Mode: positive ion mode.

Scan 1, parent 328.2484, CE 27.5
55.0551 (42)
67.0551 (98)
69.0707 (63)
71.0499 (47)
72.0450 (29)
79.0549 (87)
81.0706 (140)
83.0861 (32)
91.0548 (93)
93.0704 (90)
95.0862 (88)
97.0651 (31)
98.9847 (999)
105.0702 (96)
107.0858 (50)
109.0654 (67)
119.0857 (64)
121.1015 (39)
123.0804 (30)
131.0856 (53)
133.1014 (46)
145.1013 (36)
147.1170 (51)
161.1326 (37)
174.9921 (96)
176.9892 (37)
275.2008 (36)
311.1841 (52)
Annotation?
Likely formula C18H30O4 ([M+NH4]+, ion C18H34NO4+). Much of the strong signal is not assigned to this ion.

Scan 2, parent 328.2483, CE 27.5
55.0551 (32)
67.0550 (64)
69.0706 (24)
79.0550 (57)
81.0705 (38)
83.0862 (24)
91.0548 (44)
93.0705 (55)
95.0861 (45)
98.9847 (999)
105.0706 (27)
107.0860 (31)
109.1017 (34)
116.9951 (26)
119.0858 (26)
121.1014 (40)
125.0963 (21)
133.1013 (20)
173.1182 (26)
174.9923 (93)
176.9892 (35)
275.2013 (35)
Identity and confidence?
Likely formula C18H30O4 ([M+NH4]+, ion C18H34NO4+). Much of the strong signal is not assigned to this ion.

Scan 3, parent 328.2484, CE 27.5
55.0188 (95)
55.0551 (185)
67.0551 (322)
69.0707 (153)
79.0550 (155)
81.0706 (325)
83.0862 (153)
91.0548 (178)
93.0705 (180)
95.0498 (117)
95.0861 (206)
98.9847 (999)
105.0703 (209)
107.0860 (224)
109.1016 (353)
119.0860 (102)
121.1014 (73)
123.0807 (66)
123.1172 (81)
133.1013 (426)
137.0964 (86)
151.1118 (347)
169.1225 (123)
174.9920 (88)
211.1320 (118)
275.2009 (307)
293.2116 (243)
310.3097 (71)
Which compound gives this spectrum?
Likely formula C18H30O4 ([M+NH4]+, ion C18H34NO4+). Estimated probability 0.97.
Annotated peaks: 293.2116 = C18H29O3+; 275.2009 = C18H27O2+; 211.1320 = C12H19O3+; 169.1225 = C10H17O2+; 151.1118 = C10H15O+; 137.0964 = C9H13O+; 133.1013 = C10H13+; 123.1172 = C9H15+; 123.0807 = C8H11O+; 121.1014 = C9H13+; 119.0860 = C9H11+; 109.1016 = C8H13+; 107.0860 = C8H11+; 105.0703 = C8H9+; 95.0861 = C7H11+; 95.0498 = C6H7O+; 93.0705 = C7H9+; 91.0548 = C7H7+; 83.0862 = C6H11+; 81.0706 = C6H9+; 79.0550 = C6H7+; 69.0707 = C5H9+; 67.0551 = C5H7+; 55.0551 = C4H7+; 55.0188 = C3H3O+

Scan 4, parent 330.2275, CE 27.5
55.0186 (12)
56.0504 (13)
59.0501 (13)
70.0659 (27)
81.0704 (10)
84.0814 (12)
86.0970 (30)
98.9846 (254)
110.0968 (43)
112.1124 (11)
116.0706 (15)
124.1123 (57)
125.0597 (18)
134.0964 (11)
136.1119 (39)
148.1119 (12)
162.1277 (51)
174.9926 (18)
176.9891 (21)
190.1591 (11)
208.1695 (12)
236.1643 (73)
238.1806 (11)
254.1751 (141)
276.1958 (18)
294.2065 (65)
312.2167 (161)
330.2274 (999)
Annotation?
Likely formula C17H31NO5 ([M+H]+, ion C17H32NO5+). Estimated probability 0.79.
Annotated peaks: 330.2274 = precursor; 312.2167 = C17H30NO4+; 294.2065 = C17H28NO3+; 276.1958 = C17H26NO2+; 254.1751 = C14H24NO3+; 238.1806 = C14H24NO2+; 236.1643 = C14H22NO2+; 208.1695 = C13H22NO+; 162.1277 = C11H16N+; 148.1119 = C10H14N+; 136.1119 = C9H14N+; 134.0964 = C9H12N+; 125.0597 = C7H9O2+; 124.1123 = C8H14N+; 116.0706 = C5H10NO2+; 112.1124 = C7H14N+; 110.0968 = C7H12N+; 86.0970 = C5H12N+; 84.0814 = C5H10N+; 70.0659 = C4H8N+; 59.0501 = C3H7O+; 56.0504 = C3H6N+; 55.0186 = C3H3O+

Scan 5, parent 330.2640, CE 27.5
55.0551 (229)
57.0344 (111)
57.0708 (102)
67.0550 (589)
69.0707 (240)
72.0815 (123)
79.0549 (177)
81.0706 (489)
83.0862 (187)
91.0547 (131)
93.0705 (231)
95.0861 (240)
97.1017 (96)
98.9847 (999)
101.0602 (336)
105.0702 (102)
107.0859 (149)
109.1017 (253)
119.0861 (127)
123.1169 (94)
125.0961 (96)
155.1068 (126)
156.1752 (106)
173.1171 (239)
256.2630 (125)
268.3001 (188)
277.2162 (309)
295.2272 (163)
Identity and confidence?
Likely formula C18H32O4 ([M+NH4]+, ion C18H36NO4+). Estimated probability 0.93.
Annotated peaks: 295.2272 = C18H31O3+; 277.2162 = C18H29O2+; 256.2630 = C16H34NO+; 173.1171 = C9H17O3+; 156.1752 = C10H22N+; 155.1068 = C9H15O2+; 125.0961 = C8H13O+; 123.1169 = C9H15+; 119.0861 = C9H11+; 109.1017 = C8H13+; 107.0859 = C8H11+; 105.0702 = C8H9+; 101.0602 = C5H9O2+; 97.1017 = C7H13+; 95.0861 = C7H11+; 93.0705 = C7H9+; 91.0547 = C7H7+; 83.0862 = C6H11+; 81.0706 = C6H9+; 79.0549 = C6H7+; 69.0707 = C5H9+; 67.0550 = C5H7+; 57.0708 = C4H9+; 57.0344 = C3H5O+; 55.0551 = C4H7+

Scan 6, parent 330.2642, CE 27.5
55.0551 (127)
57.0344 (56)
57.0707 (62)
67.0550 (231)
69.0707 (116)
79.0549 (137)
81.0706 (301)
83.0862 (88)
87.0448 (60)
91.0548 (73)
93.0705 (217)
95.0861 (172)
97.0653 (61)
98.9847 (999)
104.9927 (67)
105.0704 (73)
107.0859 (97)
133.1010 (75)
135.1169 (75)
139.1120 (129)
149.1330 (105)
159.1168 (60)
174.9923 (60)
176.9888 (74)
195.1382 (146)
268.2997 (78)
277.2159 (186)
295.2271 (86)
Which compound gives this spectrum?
Ion formula C18H36NO4+; adduct and structure open. Estimated probability 0.99.
Annotated peaks: 295.2271 = C18H31O3+; 277.2159 = C18H29O2+; 159.1168 = C12H15+; 149.1330 = C11H17+; 139.1120 = C9H15O+; 135.1169 = C10H15+; 133.1010 = C10H13+; 107.0859 = C8H11+; 105.0704 = C8H9+; 97.0653 = C6H9O+; 95.0861 = C7H11+; 93.0705 = C7H9+; 91.0548 = C7H7+; 87.0448 = C4H7O2+; 83.0862 = C6H11+; 81.0706 = C6H9+; 79.0549 = C6H7+; 69.0707 = C5H9+; 67.0550 = C5H7+; 57.0707 = C4H9+; 57.0344 = C3H5O+; 55.0551 = C4H7+

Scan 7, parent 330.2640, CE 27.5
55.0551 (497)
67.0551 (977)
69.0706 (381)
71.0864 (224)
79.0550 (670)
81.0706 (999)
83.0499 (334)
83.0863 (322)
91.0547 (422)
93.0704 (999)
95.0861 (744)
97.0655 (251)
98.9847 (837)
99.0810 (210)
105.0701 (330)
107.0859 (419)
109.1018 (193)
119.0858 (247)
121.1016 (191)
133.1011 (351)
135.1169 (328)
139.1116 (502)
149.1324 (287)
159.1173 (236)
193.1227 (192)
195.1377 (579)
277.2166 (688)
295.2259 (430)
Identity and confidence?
Tentatively the lipid FA 18:2;O2 (C18H32O4, [M+NH4]+). Estimated probability 0.50.
Annotated peaks: 295.2259 = C18H31O3+; 277.2166 = C18H29O2+; 159.1173 = C12H15+; 149.1324 = C11H17+; 139.1116 = C9H15O+; 135.1169 = C10H15+; 133.1011 = C10H13+; 121.1016 = C9H13+; 119.0858 = C9H11+; 109.1018 = C8H13+; 107.0859 = C8H11+; 105.0701 = C8H9+; 99.0810 = C6H11O+; 97.0655 = C6H9O+; 95.0861 = C7H11+; 93.0704 = C7H9+; 91.0547 = C7H7+; 83.0863 = C6H11+; 83.0499 = C5H7O+; 81.0706 = C6H9+; 79.0550 = C6H7+; 71.0864 = C5H11+; 69.0706 = C5H9+; 67.0551 = C5H7+; 55.0551 = C4H7+

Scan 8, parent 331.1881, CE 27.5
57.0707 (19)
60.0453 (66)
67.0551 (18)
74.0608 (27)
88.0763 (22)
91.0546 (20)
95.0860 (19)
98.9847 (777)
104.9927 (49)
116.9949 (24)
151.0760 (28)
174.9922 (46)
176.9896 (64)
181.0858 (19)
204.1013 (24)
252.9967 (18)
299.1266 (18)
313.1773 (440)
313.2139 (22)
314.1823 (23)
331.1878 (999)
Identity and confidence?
Tentative composition C18H28NaO4+. Estimated probability 0.78.
Annotated peaks: 331.1878 = precursor; 313.1773 = C18H26NaO3+

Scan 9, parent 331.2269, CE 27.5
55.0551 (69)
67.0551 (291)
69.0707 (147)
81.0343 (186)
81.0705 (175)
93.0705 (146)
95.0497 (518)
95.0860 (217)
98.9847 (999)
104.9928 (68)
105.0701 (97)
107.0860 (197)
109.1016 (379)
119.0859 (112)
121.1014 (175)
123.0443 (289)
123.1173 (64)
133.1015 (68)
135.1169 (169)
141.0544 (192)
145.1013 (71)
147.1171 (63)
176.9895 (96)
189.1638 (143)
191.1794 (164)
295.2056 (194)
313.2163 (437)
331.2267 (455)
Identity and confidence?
Ion formula C21H31O3+; adduct and structure open. Estimated probability 1.00.
Annotated peaks: 331.2267 = precursor; 313.2163 = C21H29O2+; 295.2056 = C21H27O+; 191.1794 = C14H23+; 189.1638 = C14H21+; 147.1171 = C11H15+; 145.1013 = C11H13+; 141.0544 = C7H9O3+; 135.1169 = C10H15+; 133.1015 = C10H13+; 123.1173 = C9H15+; 123.0443 = C7H7O2+; 121.1014 = C9H13+; 119.0859 = C9H11+; 109.1016 = C8H13+; 107.0860 = C8H11+; 105.0701 = C8H9+; 95.0860 = C7H11+; 95.0497 = C6H7O+; 93.0705 = C7H9+; 81.0705 = C6H9+; 81.0343 = C5H5O+; 69.0707 = C5H9+; 67.0551 = C5H7+; 55.0551 = C4H7+

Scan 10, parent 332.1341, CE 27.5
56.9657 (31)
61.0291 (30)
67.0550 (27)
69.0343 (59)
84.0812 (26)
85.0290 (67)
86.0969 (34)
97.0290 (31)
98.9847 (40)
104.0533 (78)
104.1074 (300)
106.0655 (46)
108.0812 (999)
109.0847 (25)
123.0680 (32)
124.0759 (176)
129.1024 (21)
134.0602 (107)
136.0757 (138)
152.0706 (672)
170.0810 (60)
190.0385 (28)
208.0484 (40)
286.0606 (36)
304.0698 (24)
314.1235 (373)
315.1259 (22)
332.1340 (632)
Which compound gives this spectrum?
[M+H]+ of C14H21NO8; a weak lead is Pyridoxine + O-Hex, Cc1ncc(COC2OC(CO)C(O)C(O)C2O)c(CO)c1O or something close to it. Estimated probability 0.66.
Annotated peaks: 332.1340 = precursor; 314.1235 = C14H20NO7+; 170.0810 = C8H12NO3+; 152.0706 = C8H10NO2+; 136.0757 = C8H10NO+; 134.0602 = C8H8NO+; 124.0759 = C7H10NO+; 108.0812 = C7H10N+; 106.0655 = C7H8N+; 104.1074 = C5H14NO+; 85.0290 = C4H5O2+; 69.0343 = C4H5O+
Ranked candidates for C14H21NO8 [M+H]+: Pyridoxine + O-Hex, Cc1ncc(COC2OC(CO)C(O)C(O)C2O)c(CO)c1O, p=24%; Cc1ncc(COCC2OC(O)C(O)C(O)C2O)c(CO)c1O, p=6%; Cc1ncc(COC2(CO)OC(CO)C(O)C2O)c(CO)c1O, p=4%; something else, p=66%

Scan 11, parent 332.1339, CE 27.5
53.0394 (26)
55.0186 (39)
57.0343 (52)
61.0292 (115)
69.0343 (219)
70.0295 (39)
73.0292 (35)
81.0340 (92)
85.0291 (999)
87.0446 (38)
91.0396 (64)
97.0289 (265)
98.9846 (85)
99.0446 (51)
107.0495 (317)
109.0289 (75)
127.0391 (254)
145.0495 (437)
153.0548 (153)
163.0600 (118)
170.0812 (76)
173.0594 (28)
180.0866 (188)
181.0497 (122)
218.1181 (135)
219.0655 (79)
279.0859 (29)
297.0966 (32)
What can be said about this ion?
[M+NH4]+ of C14H18O8; a weak lead is O=C(O)Cc1ccc(OC2OC(CO)C(O)C(O)C2O)cc1 or something close to it. Estimated probability 0.50.
Annotated peaks: 219.0655 = C12H11O4+; 218.1181 = C13H16NO2+; 181.0497 = C9H9O4+; 180.0866 = C6H14NO5+; 170.0812 = C8H12NO3+; 163.0600 = C6H11O5+; 153.0548 = C8H9O3+; 145.0495 = C6H9O4+; 127.0391 = C6H7O3+; 109.0289 = C6H5O2+; 107.0495 = C7H7O+; 99.0446 = C5H7O2+; 97.0289 = C5H5O2+; 91.0396 = C3H7O3+; 85.0291 = C4H5O2+; 81.0340 = C5H5O+; 69.0343 = C4H5O+; 61.0292 = C2H5O2+; 57.0343 = C3H5O+
Ranked candidates for C14H18O8 [M+NH4]+: O=C(O)Cc1ccc(OC2OC(CO)C(O)C(O)C2O)cc1, p=25%; O=C(Cc1ccc(O)cc1)OC1OC(CO)C(O)C(O)C1O (in silico), p=5%; 2-Hydroxyphenylacetic acid O-b-glucoside, O=C(O)Cc1ccccc1OC1OC(CO)C(O)C(O)C1O, p=4%; Mandelic acid O-Glucopyranoside, O=C(O)C(OC1OC(CO)C(O)C(O)C1O)c1ccccc1, p=4%; something else, p=62%

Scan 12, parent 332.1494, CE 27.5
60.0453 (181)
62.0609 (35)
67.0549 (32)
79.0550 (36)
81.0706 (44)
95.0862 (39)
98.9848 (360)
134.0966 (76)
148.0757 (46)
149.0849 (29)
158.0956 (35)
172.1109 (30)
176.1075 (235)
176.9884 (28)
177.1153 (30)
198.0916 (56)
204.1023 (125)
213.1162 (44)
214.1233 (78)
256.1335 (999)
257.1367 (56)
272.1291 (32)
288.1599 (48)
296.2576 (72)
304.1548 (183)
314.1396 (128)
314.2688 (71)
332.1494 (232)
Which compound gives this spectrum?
Likely formula C18H21NO5 ([M+H]+, ion C18H22NO5+). Estimated probability 0.85.
Annotated peaks: 332.1494 = precursor; 314.1396 = C18H20NO4+; 304.1548 = C17H22NO4+; 288.1599 = C17H22NO3+; 256.1335 = C16H18NO2+; 214.1233 = C14H16NO+; 204.1023 = C12H14NO2+; 198.0916 = C13H12NO+; 176.1075 = C11H14NO+; 148.0757 = C9H10NO+; 134.0966 = C9H12N+; 81.0706 = C6H9+; 60.0453 = C2H6NO+
Ranked candidates for C18H21NO5 [M+H]+: COC1=C(C)C(=O)OC12C(=O)C(C)=C1CCCCN3C(=O)CCC132, p=30%; COC1=C(C)C(=O)OC12C(=O)C(C)=C1CCCC(=O)N3CCCC132, p=13%; something else, p=57%

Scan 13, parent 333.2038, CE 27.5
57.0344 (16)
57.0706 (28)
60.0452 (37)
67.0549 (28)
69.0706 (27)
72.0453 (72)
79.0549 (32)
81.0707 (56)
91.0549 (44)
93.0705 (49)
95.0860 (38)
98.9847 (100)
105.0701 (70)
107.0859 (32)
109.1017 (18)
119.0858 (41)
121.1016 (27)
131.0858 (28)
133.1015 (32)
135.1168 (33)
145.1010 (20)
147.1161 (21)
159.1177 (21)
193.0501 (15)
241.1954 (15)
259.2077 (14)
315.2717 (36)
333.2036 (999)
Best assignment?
Tentative composition C18H30NaO4+. Estimated probability 0.81.
Annotated peaks: 333.2036 = precursor; 241.1954 = C18H25+; 159.1177 = C12H15+; 147.1161 = C11H15+; 145.1010 = C11H13+; 135.1168 = C10H15+; 133.1015 = C10H13+; 131.0858 = C10H11+; 121.1016 = C9H13+; 119.0858 = C9H11+; 109.1017 = C8H13+; 107.0859 = C8H11+; 105.0701 = C8H9+; 95.0860 = C7H11+; 93.0705 = C7H9+; 91.0549 = C7H7+; 81.0707 = C6H9+; 79.0549 = C6H7+; 69.0706 = C5H9+; 67.0549 = C5H7+; 57.0706 = C4H9+; 57.0344 = C3H5O+

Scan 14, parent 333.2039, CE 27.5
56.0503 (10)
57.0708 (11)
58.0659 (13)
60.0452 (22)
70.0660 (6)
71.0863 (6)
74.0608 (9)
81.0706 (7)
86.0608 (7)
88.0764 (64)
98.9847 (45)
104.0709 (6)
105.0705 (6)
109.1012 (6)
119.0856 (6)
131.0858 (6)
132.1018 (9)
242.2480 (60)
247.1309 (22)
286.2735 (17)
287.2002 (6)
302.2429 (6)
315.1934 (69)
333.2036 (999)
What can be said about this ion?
Tentative composition C18H30NaO4+. The call may need more than this one scan.

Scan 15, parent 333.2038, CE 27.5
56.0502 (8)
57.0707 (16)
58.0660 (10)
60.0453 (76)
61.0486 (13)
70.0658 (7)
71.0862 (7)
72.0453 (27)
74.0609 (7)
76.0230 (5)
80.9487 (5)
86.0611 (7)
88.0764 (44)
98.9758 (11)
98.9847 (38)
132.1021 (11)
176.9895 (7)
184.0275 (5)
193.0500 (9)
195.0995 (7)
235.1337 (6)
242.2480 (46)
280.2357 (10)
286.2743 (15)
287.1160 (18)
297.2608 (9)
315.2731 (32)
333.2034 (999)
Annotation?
Fragments with one fitting formula: 132.1021 C6H14NO2+, 71.0862 C5H11+, 70.0658 C4H8N+. No confident formula. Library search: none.

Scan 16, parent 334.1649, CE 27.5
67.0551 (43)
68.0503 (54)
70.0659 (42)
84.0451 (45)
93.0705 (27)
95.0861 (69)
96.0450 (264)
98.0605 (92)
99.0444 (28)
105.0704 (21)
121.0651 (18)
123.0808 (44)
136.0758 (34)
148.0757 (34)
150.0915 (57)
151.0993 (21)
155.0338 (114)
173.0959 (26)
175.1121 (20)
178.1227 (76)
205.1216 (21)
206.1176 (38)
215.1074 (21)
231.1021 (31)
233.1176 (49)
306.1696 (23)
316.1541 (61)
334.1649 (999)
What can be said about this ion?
[M+H]+ of C18H23NO5; a weak lead is COC1=C(C)C(=O)OC1=C1OC2CCCN3C(=O)CCC3C2C1C or something close to it. Estimated probability 0.50.
Annotated peaks: 334.1649 = precursor; 316.1541 = C18H22NO4+; 306.1696 = C17H24NO4+; 233.1176 = C14H17O3+; 231.1021 = C14H15O3+; 215.1074 = C14H15O2+; 206.1176 = C12H16NO2+; 205.1216 = C13H17O2+; 178.1227 = C11H16NO+; 175.1121 = C12H15O+; 173.0959 = C12H13O+; 155.0338 = C7H7O4+; 150.0915 = C9H12NO+; 148.0757 = C9H10NO+; 136.0758 = C8H10NO+; 123.0808 = C8H11O+; 121.0651 = C8H9O+; 105.0704 = C8H9+; 99.0444 = C5H7O2+; 98.0605 = C5H8NO+; 96.0450 = C5H6NO+; 95.0861 = C7H11+; 93.0705 = C7H9+; 84.0451 = C4H6NO+; 70.0659 = C4H8N+; 68.0503 = C4H6N+; 67.0551 = C5H7+
Ranked candidates for C18H23NO5 [M+H]+: COC1=C(C)C(=O)OC1=C1OC2CCCN3C(=O)CCC3C2C1C, p=31%; something else, p=69%

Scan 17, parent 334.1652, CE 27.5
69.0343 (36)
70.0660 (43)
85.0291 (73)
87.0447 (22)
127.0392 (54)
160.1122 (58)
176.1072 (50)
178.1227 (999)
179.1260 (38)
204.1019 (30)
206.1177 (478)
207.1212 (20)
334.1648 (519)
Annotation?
Likely formula C18H23NO5 ([M+H]+, ion C18H24NO5+). Estimated probability 0.89.
Annotated peaks: 334.1648 = precursor; 206.1177 = C12H16NO2+; 178.1227 = C11H16NO+; 176.1072 = C11H14NO+; 160.1122 = C11H14N+; 127.0392 = C6H7O3+; 85.0291 = C4H5O2+; 70.0660 = C4H8N+
Ranked candidates for C18H23NO5 [M+H]+: COC1=C(C)C(=O)OC1=C1OC2CCCN3C(=O)CCC3C2C1C, p=15%; COC1=C(C)C(=O)OC12C(=O)C(C)=C1C(O)CCCN3CCCC132 (in silico), p=3%; something else, p=82%

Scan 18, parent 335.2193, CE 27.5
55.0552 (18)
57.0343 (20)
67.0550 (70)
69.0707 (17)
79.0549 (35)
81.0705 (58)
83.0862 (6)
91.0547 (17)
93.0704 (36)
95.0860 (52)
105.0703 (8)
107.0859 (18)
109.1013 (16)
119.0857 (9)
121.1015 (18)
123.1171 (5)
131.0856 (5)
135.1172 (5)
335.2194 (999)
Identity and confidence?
Likely formula C18H32O4 ([M+Na]+, ion C18H32NaO4+). Estimated probability 0.76.
Annotated peaks: 335.2194 = precursor; 135.1172 = C10H15+; 131.0856 = C10H11+; 123.1171 = C9H15+; 121.1015 = C9H13+; 119.0857 = C9H11+; 109.1013 = C8H13+; 107.0859 = C8H11+; 105.0703 = C8H9+; 95.0860 = C7H11+; 93.0704 = C7H9+; 91.0547 = C7H7+; 83.0862 = C6H11+; 81.0705 = C6H9+; 79.0549 = C6H7+; 69.0707 = C5H9+; 67.0550 = C5H7+; 57.0343 = C3H5O+; 55.0552 = C4H7+

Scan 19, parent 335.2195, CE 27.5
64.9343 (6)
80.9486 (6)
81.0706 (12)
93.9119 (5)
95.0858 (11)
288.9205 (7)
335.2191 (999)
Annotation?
Tentative composition C18H32NaO4+.

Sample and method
Species named by the depositors: Stemona japonica
Acquired on: Q Exactive
Title: Reference metabolome of Stemona japonica, several tissues, redundant spectra removed
